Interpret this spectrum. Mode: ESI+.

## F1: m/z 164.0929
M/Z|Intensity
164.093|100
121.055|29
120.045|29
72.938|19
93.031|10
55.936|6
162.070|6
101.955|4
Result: Tentative composition C7H10N5+. Eluted at 61 s.

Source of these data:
Source given for the study: unidentified soil organisms
MS platform: TripleTOF 5600
Method: positive mode, TripleTOF 5600
Material: soil
Project: Nitrogen deposition soil samples
